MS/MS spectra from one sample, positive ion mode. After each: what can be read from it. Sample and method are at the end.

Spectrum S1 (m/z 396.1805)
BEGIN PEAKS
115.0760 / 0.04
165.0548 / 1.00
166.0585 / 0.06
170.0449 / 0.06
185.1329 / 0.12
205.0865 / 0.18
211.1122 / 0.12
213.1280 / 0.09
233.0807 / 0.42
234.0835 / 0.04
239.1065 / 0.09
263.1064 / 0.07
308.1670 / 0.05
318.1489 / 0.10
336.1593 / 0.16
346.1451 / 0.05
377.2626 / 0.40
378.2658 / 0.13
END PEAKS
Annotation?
Tentative composition C23H26NO5+. Confidence 0.82. Eluted at 798 s.
Peaks: 115.0760 = C6H11O2+; 165.0548 = C9H9O3+; 170.0449 = C7H8NO4+; 185.1329 = C14H17+; 205.0865 = C12H13O3+; 211.1122 = C15H15O+; 213.1280 = C15H17O+; 233.0807 = C13H13O4+; 239.1065 = C16H15O2+; 308.1670 = C20H22NO2+ (C3H4O3 lost); 318.1489 = C21H20NO2+ (C2H6O3 lost); 336.1593 = C21H22NO3+ (C2H4O2 lost); 346.1451 = C22H20NO3+ (CH6O2 lost)

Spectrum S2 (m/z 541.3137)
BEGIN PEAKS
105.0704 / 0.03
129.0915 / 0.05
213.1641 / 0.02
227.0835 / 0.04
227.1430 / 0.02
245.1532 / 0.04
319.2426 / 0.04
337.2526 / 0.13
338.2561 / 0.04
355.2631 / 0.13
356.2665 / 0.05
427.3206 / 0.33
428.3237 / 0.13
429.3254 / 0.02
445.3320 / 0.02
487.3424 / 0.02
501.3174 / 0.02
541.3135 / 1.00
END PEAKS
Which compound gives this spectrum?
Tentative composition C30H46NaO7+. This scan alone may not settle the call. Confidence 0.80. Eluted at 794 s.
Structure candidates for C30H46O7 [M+Na]+, most likely first: Cucurbitacin F, CC(C)(O)C=CC(=O)C(C)(O)C1C(O)CC2(C)C3CC=C4C(CC(O)C(O)C4(C)C)C3(C)C(=O)CC12C (0.11); none of these (0.89)
Peaks: 105.0704 = C8H9+; 129.0915 = C7H13O2+; 213.1641 = C16H21+; 227.1430 = C16H19O+; 245.1532 = C14H22NaO2+; 319.2426 = C24H31+; 541.3135 = precursor

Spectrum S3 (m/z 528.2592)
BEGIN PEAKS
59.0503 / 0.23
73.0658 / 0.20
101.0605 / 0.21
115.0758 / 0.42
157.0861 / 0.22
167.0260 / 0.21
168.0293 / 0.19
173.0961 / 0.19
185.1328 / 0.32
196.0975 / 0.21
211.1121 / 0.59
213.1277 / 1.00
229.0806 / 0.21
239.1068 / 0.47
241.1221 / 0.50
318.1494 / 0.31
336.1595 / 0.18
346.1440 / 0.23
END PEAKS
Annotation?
Tentative composition C29H38NO8+. This ion alone may not settle the call. Confidence 0.56. Eluted at 795 s.
Peaks: 59.0503 = C3H7O+; 73.0658 = C4H9O+; 101.0605 = C5H9O2+; 115.0758 = C6H11O2+; 157.0861 = C8H13O3+; 168.0293 = C7H6NO4+; 173.0961 = C12H13O+; 185.1328 = C14H17+; 196.0975 = C10H14NO3+; 211.1121 = C15H15O+; 213.1277 = C15H17O+; 239.1068 = C16H15O2+; 318.1494 = C21H20NO2+; 336.1595 = C21H22NO3+

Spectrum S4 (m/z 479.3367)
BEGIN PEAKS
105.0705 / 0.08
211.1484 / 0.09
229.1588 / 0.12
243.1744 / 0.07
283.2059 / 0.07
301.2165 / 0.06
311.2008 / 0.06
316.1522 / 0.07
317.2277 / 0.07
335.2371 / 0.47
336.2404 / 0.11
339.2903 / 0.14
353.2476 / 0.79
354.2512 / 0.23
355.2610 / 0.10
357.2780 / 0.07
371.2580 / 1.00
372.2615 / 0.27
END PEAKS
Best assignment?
Ion C28H47O6+, likely [M+H]+ of C28H46O6; structure open. Some main peaks are unassigned, so the spectrum may be mixed. Eluted at 795 s.

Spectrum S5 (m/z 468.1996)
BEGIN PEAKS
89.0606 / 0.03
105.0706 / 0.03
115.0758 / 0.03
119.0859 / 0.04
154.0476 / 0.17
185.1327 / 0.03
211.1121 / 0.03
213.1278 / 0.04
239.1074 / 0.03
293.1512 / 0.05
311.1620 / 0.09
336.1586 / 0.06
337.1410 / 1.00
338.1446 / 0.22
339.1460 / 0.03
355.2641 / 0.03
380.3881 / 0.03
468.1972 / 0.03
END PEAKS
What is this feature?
Ion C24H31NNaO7+, likely [M+Na]+ of C24H31NO7; structure open. Confidence 0.88. Eluted at 791 s.
Peaks: 154.0476 = C5H9NNaO3+; 293.1512 = C18H22NaO2+; 311.1620 = C18H24NaO3+; 336.1586 = C19H23NNaO3+; 337.1410 = C19H22NaO4+; 468.1972 = precursor

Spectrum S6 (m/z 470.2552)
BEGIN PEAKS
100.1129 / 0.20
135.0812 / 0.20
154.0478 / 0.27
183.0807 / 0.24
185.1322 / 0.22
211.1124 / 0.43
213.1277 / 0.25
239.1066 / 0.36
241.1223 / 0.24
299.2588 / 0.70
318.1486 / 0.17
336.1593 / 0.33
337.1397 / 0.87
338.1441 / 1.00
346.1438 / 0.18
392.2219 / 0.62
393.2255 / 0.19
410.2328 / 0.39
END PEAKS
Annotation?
By mass alone: 135.0812 C9H11O+, 100.1129 C6H14N+. Eluted at 799 s.

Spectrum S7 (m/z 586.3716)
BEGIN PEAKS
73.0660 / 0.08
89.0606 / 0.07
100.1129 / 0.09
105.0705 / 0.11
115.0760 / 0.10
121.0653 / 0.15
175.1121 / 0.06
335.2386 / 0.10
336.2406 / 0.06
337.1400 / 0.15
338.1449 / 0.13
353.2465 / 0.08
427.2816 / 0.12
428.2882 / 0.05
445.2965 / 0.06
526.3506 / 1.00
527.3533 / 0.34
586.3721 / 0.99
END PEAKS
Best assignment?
Tentative composition C32H53NNaO7+. Confidence 0.61. Eluted at 797 s.
Peaks: 73.0660 = C4H9O+; 100.1129 = C6H14N+; 105.0705 = C8H9+; 115.0760 = C6H11O2+; 121.0653 = C8H9O+; 175.1121 = C12H15O+; 336.2406 = C16H34NO6+; 353.2465 = C22H34NaO2+; 427.2816 = C25H40NaO4+; 445.2965 = C27H41O5+; 526.3506 = C30H49NNaO5+ (C2H4O2 lost); 586.3721 = precursor

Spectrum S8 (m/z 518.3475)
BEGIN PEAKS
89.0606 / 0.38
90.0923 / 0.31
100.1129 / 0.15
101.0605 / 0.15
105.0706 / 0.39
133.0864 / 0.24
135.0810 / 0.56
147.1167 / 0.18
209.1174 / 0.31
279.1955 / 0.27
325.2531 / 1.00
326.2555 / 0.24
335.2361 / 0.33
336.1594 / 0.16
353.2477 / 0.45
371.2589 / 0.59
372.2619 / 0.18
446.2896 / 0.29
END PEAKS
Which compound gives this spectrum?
Tentative composition C30H48NO6+. This ion alone may not settle the call. Confidence 0.59. Eluted at 789 s.
Peaks: 90.0923 = C4H12NO+; 100.1129 = C6H14N+; 101.0605 = C5H9O2+; 105.0706 = C8H9+; 135.0810 = C9H11O+; 147.1167 = C11H15+; 209.1174 = C12H17O3+; 279.1955 = C17H27O3+; 325.2531 = C23H33O+; 336.1594 = C18H24O6+•; 353.2477 = C24H33O2+; 371.2589 = C24H35O3+

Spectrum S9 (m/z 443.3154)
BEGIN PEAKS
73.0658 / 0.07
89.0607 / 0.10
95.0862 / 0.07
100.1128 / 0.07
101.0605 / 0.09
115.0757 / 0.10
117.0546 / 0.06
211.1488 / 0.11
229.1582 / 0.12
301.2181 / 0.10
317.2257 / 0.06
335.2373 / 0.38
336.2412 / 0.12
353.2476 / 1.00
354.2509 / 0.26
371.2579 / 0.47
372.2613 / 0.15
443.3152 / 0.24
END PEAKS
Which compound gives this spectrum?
Tentative composition C28H43O4+. Confidence 0.75. Eluted at 796 s.
Peaks: 73.0658 = C4H9O+; 95.0862 = C7H11+; 101.0605 = C5H9O2+; 115.0757 = C6H11O2+; 117.0546 = C5H9O3+; 211.1488 = C16H19+; 301.2181 = C20H29O2+; 353.2476 = C24H33O2+ (C4H10O2 lost); 371.2579 = C24H35O3+ (C4H8O lost); 443.3152 = precursor

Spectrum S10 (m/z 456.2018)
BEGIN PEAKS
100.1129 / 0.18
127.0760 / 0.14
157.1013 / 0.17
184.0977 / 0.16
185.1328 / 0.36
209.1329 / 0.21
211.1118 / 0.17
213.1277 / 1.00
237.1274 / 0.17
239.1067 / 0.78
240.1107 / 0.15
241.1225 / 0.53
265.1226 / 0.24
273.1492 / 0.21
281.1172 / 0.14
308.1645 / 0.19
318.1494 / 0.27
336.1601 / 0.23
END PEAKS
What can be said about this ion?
Tentative composition C25H30NO7+. This ion alone may not settle the call. Confidence 0.74. Eluted at 794 s.
Peaks: 100.1129 = C6H14N+; 127.0760 = C7H11O2+; 157.1013 = C12H13+; 184.0977 = C9H14NO3+; 185.1328 = C14H17+; 209.1329 = C16H17+; 211.1118 = C15H15O+; 213.1277 = C15H17O+; 237.1274 = C17H17O+; 239.1067 = C16H15O2+; 241.1225 = C16H17O2+; 265.1226 = C18H17O2+; 273.1492 = C17H21O3+; 281.1172 = C18H17O3+; 308.1645 = C20H22NO2+; 318.1494 = C21H20NO2+; 336.1601 = C21H22NO3+

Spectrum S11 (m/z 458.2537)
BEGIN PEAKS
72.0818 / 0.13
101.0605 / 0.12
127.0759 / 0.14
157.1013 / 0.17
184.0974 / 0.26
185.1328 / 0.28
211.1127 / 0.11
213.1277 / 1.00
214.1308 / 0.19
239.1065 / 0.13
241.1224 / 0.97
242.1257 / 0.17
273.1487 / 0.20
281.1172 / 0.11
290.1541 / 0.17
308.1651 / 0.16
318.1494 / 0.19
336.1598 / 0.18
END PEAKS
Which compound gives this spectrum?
Tentative composition C26H36NO6+. Confidence 0.65. Eluted at 798 s.
Peaks: 72.0818 = C4H10N+; 101.0605 = C5H9O2+; 127.0759 = C7H11O2+; 157.1013 = C12H13+; 184.0974 = C9H14NO3+; 185.1328 = C14H17+; 211.1127 = C15H15O+; 213.1277 = C15H17O+; 239.1065 = C16H15O2+; 241.1224 = C16H17O2+; 273.1487 = C17H21O3+; 281.1172 = C18H17O3+; 308.1651 = C20H22NO2+

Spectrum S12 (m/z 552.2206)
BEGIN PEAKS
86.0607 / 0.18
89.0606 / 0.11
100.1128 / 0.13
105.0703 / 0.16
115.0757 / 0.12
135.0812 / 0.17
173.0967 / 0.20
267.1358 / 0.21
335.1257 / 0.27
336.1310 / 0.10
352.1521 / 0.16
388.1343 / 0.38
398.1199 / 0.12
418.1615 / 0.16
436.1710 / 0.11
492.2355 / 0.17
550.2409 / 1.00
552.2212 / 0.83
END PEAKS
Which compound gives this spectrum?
By mass alone: 135.0812 C9H11O+, 115.0757 C6H11O2+, 105.0703 C8H9+, 100.1128 C6H14N+, 89.0606 C4H9O2+, 86.0607 C4H8NO+. Eluted at 791 s.

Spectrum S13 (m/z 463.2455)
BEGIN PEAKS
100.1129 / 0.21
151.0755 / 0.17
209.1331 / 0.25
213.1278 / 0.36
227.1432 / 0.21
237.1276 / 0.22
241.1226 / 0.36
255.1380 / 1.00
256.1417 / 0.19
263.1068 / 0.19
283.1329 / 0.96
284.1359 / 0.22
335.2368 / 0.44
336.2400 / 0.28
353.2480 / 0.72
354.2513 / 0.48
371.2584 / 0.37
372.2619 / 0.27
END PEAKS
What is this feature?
Tentative composition C24H35N2O7+. Confidence 0.56. Eluted at 789 s.
Peaks: 100.1129 = C6H14N+; 151.0755 = C9H11O2+; 209.1331 = C16H17+; 213.1278 = C15H17O+; 227.1432 = C16H19O+; 237.1276 = C17H17O+; 241.1226 = C16H17O2+; 255.1380 = C17H19O2+; 283.1329 = C18H19O3+

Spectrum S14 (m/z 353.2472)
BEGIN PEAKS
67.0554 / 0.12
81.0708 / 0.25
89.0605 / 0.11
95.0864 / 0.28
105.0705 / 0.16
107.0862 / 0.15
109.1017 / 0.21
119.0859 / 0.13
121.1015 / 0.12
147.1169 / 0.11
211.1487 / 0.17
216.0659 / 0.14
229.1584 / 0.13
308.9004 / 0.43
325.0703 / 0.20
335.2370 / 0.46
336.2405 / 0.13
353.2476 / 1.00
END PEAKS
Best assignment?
Tentative composition C24H33O2+. Possibly formed in the source. Confidence 0.67. Eluted at 788 s.
Peaks: 67.0554 = C5H7+; 81.0708 = C6H9+; 95.0864 = C7H11+; 105.0705 = C8H9+; 107.0862 = C8H11+; 109.1017 = C8H13+; 119.0859 = C9H11+; 121.1015 = C9H13+; 147.1169 = C11H15+; 211.1487 = C16H19+; 335.2370 = C24H31O+ (H2O lost); 353.2476 = precursor

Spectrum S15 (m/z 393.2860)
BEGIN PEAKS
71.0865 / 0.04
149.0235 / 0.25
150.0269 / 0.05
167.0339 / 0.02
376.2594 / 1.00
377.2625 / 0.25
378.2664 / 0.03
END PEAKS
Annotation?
Tentative composition C21H37N4O3+. Confidence 0.64. Eluted at 794 s.
Structure candidates for C21H33N3O3 [M+NH4]+, most likely first: CC(C)(C)C(=O)Nc1cc(NC(=O)C(C)(C)C)cc(NC(=O)C(C)(C)C)c1 (0.25); none of these (0.75)
Peaks: 71.0865 = C5H11+; 149.0235 = C8H5O3+; 376.2594 = C21H34N3O3+ (NH3 lost)

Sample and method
Sample origin: Fusarium fujikuroi
MS platform: Q Exactive
Medium: low-nitrogen ICI medium (6 mM NH4NO3)
Treatment: conditioned medium of R. solanacearum ΔrmyA mutant (no ralsolamycin)
Material: culture extract
Study: Fusarium
Repository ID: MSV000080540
